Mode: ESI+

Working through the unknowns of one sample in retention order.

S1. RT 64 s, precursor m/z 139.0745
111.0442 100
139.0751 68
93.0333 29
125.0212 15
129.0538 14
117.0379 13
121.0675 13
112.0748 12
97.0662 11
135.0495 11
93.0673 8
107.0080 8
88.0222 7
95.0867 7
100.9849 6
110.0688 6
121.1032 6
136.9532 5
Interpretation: Ion formula probably C8H11O2+. A better scan would help confirm this.
Peaks: 139.0751: precursor | 111.0442: C6H7O2+ (loss of C2H4) | 93.0333: C6H5O+ (loss of C2H6O)

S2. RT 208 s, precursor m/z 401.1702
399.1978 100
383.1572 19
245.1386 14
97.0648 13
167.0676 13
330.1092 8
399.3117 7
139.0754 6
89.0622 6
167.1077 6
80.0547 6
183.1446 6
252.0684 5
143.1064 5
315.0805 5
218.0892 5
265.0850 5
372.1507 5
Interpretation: Low-mass fragments fit 143.1064 C8H15O2+, 139.0754 C8H11O2+, 97.0648 C6H9O+. No confident formula. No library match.

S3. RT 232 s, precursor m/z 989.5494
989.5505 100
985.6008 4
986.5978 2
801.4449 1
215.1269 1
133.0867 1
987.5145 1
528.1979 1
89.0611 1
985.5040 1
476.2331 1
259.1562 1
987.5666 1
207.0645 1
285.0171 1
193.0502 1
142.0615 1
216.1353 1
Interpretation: Ion formula probably C46H85O22+. Another ion of the same compound would help confirm this.
